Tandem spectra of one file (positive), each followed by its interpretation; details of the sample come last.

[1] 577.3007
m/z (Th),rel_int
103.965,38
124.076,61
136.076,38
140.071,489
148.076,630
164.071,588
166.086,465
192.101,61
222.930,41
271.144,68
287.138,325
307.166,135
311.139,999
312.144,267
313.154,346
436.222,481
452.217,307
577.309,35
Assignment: Ion formula probably C32H41N4O6+. Retention time: 222 s.
Annotated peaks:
  124.076: C7H10NO+
  140.071: C7H10NO2+
  148.076: C9H10NO+
  164.071: C9H10NO2+
  166.086: C9H12NO2+
  192.101: C11H14NO2+
  271.144: C16H19N2O2+
  287.138: C16H19N2O3+
  307.166: C16H23N2O4+
  311.139: C18H19N2O3+
  313.154: C18H21N2O3+
  436.222: C25H30N3O4+
  452.217: C25H30N3O5+
  577.309: C32H41N4O6+ (precursor)

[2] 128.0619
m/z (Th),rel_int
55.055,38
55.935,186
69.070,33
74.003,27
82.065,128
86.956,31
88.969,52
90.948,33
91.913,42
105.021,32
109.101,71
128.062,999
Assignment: Likely inorganic or metal-containing ion. A better scan would help confirm this. Retention time: 232 s.

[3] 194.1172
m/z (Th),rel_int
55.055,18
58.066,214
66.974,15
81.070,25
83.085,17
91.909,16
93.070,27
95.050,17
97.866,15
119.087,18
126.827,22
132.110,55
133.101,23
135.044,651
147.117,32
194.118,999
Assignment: Tentatively (4-carboxyphenyl)methyl-trimethylazanium, C[N+](C)(C)Cc1ccc(C(=O)O)cc1 (C11H16NO2, [M]+). Retention time: 236 s.
Annotated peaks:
  58.066: C3H8N+
  93.070: C7H9+
  135.044: C8H7O2+ loss of C3H9N
  194.118: C11H16NO2+ (precursor)
Ranked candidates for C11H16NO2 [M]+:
  55% (4-carboxyphenyl)methyl-trimethylazanium, C[N+](C)(C)Cc1ccc(C(=O)O)cc1
  6% (3-carboxyphenyl)methyl-trimethylazanium, C[N+](C)(C)Cc1cccc(C(=O)O)c1
  39% not listed

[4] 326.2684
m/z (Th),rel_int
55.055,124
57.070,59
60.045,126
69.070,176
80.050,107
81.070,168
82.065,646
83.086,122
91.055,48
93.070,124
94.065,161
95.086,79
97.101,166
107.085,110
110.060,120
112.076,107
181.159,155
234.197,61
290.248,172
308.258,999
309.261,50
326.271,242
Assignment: Tentatively the lipid SPB 19:3;O3 (C19H35NO3, [M+H]+). Retention time: 232 s.
Annotated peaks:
  55.055: C4H7+
  57.070: C4H9+
  60.045: C2H6NO+
  69.070: C5H9+
  80.050: C5H6N+
  81.070: C6H9+
  82.065: C5H8N+
  83.086: C6H11+
  91.055: C7H7+
  93.070: C7H9+
  94.065: C6H8N+
  95.086: C7H11+
  97.101: C7H13+
  107.085: C8H11+
  110.060: C6H8NO+
  112.076: C6H10NO+
  181.159: C12H21O+
  290.248: C19H32NO+ loss of 2 H2O
  308.258: C19H34NO2+ loss of H2O
  326.271: C19H36NO3+ (precursor)

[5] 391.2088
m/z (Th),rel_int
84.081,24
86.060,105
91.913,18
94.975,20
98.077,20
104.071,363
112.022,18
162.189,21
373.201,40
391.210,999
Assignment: Ion formula probably C20H32NaO6+. This ion alone may not settle the call. Retention time: 234 s.

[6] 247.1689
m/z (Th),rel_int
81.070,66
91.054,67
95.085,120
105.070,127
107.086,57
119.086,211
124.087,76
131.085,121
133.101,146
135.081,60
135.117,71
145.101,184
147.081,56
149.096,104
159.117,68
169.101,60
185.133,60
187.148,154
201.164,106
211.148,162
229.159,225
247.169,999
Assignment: Mass differences fit H2O to 229.159, 2 H2O to 211.148, CH2O2 to 201.164, C2H4O2 to 187.148. Low-mass fragments fit 159.117 C12H15+, 149.096 C10H13O+, 145.101 C11H13+, 135.117 C10H15+, 135.081 C9H11O+, 133.101 C10H13+, 131.085 C10H11+, 119.086 C9H11+, 107.086 C8H11+, 105.070 C8H9+, 95.085 C7H11+, 91.054 C7H7+, 81.070 C6H9+. Retention time: 223 s.

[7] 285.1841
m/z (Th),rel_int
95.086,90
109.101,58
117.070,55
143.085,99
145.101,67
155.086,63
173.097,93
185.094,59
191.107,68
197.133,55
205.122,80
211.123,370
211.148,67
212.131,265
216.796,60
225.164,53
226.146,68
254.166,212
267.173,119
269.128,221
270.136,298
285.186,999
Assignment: Probably not a sample metabolite as such: calcium adduct ion, CaC13H29N2O2+. Retention time: 230 s.

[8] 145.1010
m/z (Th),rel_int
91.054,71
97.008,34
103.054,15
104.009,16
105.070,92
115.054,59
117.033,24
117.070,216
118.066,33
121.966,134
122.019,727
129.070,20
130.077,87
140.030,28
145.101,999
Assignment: Composition C11H13+; not identified further. Retention time: 222 s.

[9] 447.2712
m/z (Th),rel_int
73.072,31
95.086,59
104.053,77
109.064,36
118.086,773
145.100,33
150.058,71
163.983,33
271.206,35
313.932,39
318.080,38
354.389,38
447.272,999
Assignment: Low-mass fragments fit 118.086 C5H12NO2+, 95.086 C7H11+. Retention time: 237 s.

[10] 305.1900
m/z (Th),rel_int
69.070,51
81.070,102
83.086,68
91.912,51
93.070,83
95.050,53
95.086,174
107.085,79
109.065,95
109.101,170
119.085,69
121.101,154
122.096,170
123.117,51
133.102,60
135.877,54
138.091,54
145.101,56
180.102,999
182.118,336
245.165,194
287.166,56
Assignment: Low-mass fragments fit 145.101 C11H13+, 133.102 C10H13+, 123.117 C9H15+, 121.101 C9H13+, 119.085 C9H11+, 109.101 C8H13+, 109.065 C7H9O+, 107.085 C8H11+, 95.086 C7H11+, 95.050 C6H7O+, 93.070 C7H9+, 83.086 C6H11+, 81.070 C6H9+, 69.070 C5H9+. Retention time: 236 s.

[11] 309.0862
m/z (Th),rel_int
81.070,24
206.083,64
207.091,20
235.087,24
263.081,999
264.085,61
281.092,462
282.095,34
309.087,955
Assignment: [M+H]+ of C17H12N2O4, probably Flazin, O=C(O)c1cc2c([nH]c3ccccc32)c(-c2ccc(CO)o2)n1. Retention time: 228 s.
Annotated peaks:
  263.081: C16H11N2O2+ loss of CH2O2
  281.092: C16H13N2O3+ loss of CO
  309.087: C17H13N2O4+ (precursor)
Ranked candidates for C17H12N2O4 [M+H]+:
  76% Flazin, O=C(O)c1cc2c([nH]c3ccccc32)c(-c2ccc(CO)o2)n1
  24% not listed

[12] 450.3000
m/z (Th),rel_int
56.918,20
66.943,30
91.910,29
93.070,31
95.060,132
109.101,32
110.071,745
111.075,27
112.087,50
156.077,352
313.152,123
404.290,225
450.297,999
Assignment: Low-mass fragments fit 156.077 C6H10N3O2+, 112.087 C5H10N3+, 110.071 C5H8N3+, 95.060 C5H7N2+. Retention time: 233 s.

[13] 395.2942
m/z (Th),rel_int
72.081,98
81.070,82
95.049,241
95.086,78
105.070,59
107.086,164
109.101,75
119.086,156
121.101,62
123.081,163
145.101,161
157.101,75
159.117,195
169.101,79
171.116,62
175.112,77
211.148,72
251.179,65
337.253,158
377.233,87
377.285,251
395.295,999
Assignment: Mass differences fit H2O to 377.285. Low-mass fragments fit 171.116 C13H15+, 169.101 C13H13+, 159.117 C12H15+, 157.101 C12H13+, 145.101 C11H13+, 123.081 C8H11O+, 121.101 C9H13+, 119.086 C9H11+, 109.101 C8H13+, 107.086 C8H11+, 105.070 C8H9+, 95.086 C7H11+, 95.049 C6H7O+, 81.070 C6H9+, 72.081 C4H10N+. Retention time: 238 s.

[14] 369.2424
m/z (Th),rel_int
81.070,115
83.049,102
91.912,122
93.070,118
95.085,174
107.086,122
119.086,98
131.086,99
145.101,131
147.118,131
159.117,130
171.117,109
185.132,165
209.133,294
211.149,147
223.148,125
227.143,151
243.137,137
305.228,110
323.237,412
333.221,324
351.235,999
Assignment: Mass differences fit 2 H2O to 333.221, CH2O2 to 323.237. Low-mass fragments fit 171.117 C13H15+, 159.117 C12H15+, 145.101 C11H13+, 131.086 C10H11+, 119.086 C9H11+, 107.086 C8H11+, 95.085 C7H11+, 93.070 C7H9+, 83.049 C5H7O+, 81.070 C6H9+. Retention time: 229 s.

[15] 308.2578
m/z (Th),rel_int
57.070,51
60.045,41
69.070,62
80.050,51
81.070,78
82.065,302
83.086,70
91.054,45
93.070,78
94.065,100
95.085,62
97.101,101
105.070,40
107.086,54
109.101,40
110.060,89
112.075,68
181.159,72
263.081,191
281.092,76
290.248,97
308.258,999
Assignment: Composition C19H34NO2+; not identified further. A better scan would help confirm this. Retention time: 232 s.
Annotated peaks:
  57.070: C4H9+
  60.045: C2H6NO+
  69.070: C5H9+
  80.050: C5H6N+
  81.070: C6H9+
  82.065: C5H8N+
  83.086: C6H11+
  91.054: C7H7+
  93.070: C7H9+
  94.065: C6H8N+
  95.085: C7H11+
  97.101: C7H13+
  105.070: C8H9+
  107.086: C8H11+
  109.101: C8H13+
  110.060: C6H8NO+
  112.075: C6H10NO+
  181.159: C12H21O+
  290.248: C19H32NO+ loss of H2O
  308.258: C19H34NO2+ (precursor)
Ranked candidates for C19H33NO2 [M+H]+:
  13% CCC=C(C)C(O)CC(C)C=C1CN2CCCC2C(C)(O)C1
  7% 3-methyl-4-tridecyl-1H-pyrrole-2-carboxylic acid, CCCCCCCCCCCCCc1c[nH]c(C(=O)O)c1C
  6% COC(C(C)C(C)C(O)C1=CCC(C)C=C1)C1CCCN1C
  74% not listed

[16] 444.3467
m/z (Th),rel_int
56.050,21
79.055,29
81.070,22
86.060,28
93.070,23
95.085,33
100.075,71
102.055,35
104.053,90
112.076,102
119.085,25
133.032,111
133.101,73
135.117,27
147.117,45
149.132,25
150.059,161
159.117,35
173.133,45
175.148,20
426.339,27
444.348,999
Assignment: Ion formula probably C28H46NO3+. Retention time: 233 s.
Annotated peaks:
  56.050: C3H6N+
  79.055: C6H7+
  81.070: C6H9+
  86.060: C4H8NO+
  93.070: C7H9+
  95.085: C7H11+
  100.075: C5H10NO+
  102.055: C4H8NO2+
  112.076: C6H10NO+
  119.085: C9H11+
  133.101: C10H13+
  135.117: C10H15+
  147.117: C11H15+
  149.132: C11H17+
  159.117: C12H15+
  173.133: C13H17+
  175.148: C13H19+
  444.348: C28H46NO3+ (precursor)

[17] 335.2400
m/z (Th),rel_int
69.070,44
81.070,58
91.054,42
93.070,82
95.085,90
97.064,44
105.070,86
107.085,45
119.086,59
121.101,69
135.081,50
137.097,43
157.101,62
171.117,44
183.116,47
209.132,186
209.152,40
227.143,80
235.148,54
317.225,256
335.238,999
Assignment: Low-mass fragments fit 121.101 C9H13+, 119.086 C9H11+, 107.085 C8H11+, 105.070 C8H9+, 97.064 C6H9O+, 95.085 C7H11+, 93.070 C7H9+, 91.054 C7H7+, 81.070 C6H9+, 69.070 C5H9+. Retention time: 237 s.

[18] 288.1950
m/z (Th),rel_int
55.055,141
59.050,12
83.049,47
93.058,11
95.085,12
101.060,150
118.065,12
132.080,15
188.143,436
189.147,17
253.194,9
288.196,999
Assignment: Ion formula probably C18H26NO2+. This ion alone may not settle the call. Retention time: 230 s.
Annotated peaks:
  55.055: C4H7+
  83.049: C5H7O+
  101.060: C5H9O2+
  188.143: C13H18N+
  288.196: C18H26NO2+ (precursor)

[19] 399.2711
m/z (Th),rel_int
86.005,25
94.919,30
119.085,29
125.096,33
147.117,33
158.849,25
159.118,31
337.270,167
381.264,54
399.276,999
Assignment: Low-mass fragments fit 147.117 C11H15+, 125.096 C8H13O+, 119.085 C9H11+. Retention time: 235 s.

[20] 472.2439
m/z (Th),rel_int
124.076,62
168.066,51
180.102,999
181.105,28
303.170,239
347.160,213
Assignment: Low-mass fragments fit 168.066 C8H10NO3+, 124.076 C7H10NO+. Tentative formulas, best first: C25H34N3O6+ 0.49. Retention time: 227 s.

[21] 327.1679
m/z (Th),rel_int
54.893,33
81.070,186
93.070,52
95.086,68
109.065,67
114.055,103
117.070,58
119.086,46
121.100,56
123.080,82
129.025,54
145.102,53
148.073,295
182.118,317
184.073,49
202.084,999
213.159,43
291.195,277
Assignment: Ion formula probably C17H24N2NaO3+. A better scan would help confirm this. Retention time: 221 s.
Annotated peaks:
  81.070: C6H9+
  93.070: C7H9+
  95.086: C7H11+
  109.065: C7H9O+
  114.055: C5H8NO2+
  117.070: C9H9+
  119.086: C9H11+
  121.100: C9H13+
  123.080: C8H11O+
  145.102: C11H13+
  148.073: C7H11NNaO+
  182.118: C10H16NO2+
  184.073: C10H11NNaO+
  202.084: C10H13NNaO2+
  213.159: C11H21N2O2+

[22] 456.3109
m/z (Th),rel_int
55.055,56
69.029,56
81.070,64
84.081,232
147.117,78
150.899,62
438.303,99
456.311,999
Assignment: Ion formula probably C28H42NO4+. A better scan would help confirm this. Retention time: 227 s.
Annotated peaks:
  55.055: C4H7+
  81.070: C6H9+
  84.081: C5H10N+
  147.117: C11H15+
  456.311: C28H42NO4+ (precursor)
Ranked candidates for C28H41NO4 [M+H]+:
  14% CC=C(C)C=C(C)C(O)C(C)C=C(C)C=CCC(C)=CCc1[nH]c(OC)c(OC)c(=O)c1C
  86% not listed

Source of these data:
Organism or sample type: Mus musculus
Acquired on: Q Exactive
Time: day 48
Latitude and longitude as deposited: 40.10 N, 107.25 W
Material: feces
Strain: C57BL/6N
Social defeat: SHC
Treatment: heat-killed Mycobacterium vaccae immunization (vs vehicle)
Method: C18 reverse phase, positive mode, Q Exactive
Setting: chronic disruption of rhythms
Study: ONR Primary - Stool
Keywords: GNPS, stool, sleep, metabolomics
MassIVE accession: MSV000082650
